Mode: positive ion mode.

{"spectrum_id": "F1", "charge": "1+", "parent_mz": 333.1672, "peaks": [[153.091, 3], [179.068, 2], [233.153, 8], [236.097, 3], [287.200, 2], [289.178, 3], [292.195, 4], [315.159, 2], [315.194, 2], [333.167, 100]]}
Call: Ion formula probably C17H26NaO5+. RT = 602 s

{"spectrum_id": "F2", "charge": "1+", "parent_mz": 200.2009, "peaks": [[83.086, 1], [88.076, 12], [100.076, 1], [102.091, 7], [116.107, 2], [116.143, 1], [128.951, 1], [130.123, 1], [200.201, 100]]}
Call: Likely Dodecanamide, CCCCCCCCCCCC(N)=O or a close isomer (C12H25NO, [M+H]+). RT = 605 s.
Candidates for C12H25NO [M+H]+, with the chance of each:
- 0.82 Dodecanamide, CCCCCCCCCCCC(N)=O
- 0.18 none of these

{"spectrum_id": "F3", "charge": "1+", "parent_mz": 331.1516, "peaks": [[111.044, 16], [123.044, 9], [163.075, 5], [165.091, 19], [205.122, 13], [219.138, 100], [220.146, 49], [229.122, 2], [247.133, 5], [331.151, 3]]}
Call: C17H24NaO5+; most likely C17H24O5 as [M+Na]+. No structure assigned. This ion alone may not settle the call. RT = 605 s

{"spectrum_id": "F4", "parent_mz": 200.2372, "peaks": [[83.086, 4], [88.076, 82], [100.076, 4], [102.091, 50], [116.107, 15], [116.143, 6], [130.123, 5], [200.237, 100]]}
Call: Composition C13H30N+; not identified further. RT = 606 s

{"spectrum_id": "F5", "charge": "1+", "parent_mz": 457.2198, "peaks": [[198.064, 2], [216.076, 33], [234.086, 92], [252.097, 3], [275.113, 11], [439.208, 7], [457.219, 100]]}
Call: Formula candidates: C24H34NaO7+ 0.89. If right, neutral C24H34O7, [M+Na]+. RT = 607 s

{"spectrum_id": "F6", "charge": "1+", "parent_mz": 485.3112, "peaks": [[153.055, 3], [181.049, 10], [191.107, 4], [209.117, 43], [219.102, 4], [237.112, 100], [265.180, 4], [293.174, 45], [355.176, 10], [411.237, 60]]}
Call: C26H45O8+; most likely C26H44O8 as [M+H]+. No structure assigned. RT = 610 s.
Candidates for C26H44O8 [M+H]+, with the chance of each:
- 0.20 tetrabutyl cyclohexane-1,2,4,5-tetracarboxylate, CCCCOC(=O)C1CC(C(=O)OCCCC)C(C(=O)OCCCC)CC1C(=O)OCCCC
- 0.16 CC(C)COC(=O)C1CC(C(=O)OCC(C)C)C(C(=O)OCC(C)C)CC1C(=O)OCC(C)C
- 0.04 tetrabutyl cyclohexane-1,1,2,2-tetracarboxylate, CCCCOC(=O)C1(C(=O)OCCCC)CCCCC1(C(=O)OCCCC)C(=O)OCCCC
- 0.03 CC(C)COC(=O)C1(C(=O)OCC(C)C)CCCCC1(C(=O)OCC(C)C)C(=O)OCC(C)C
- 0.57 none of these

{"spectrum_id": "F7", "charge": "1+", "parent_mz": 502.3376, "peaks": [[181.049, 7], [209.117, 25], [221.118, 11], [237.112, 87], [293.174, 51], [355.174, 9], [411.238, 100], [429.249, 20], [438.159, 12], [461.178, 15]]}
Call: Ion formula probably C26H48NO8+. Some main peaks are unassigned, so the spectrum may be mixed. RT = 612 s

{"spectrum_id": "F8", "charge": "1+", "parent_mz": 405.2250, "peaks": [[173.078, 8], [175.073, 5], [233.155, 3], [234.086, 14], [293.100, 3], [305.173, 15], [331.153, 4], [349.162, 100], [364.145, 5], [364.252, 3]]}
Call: Formula candidates: C21H34NaO6+ 0.18. Precursor loses C4H8 to 349.162. RT = 618 s

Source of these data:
Instrument: Q Exactive
Sample metadata: run type: blank
Data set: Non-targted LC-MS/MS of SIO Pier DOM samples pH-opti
Keywords: DOM, non-targted metabolomics, San Diego, Ocean
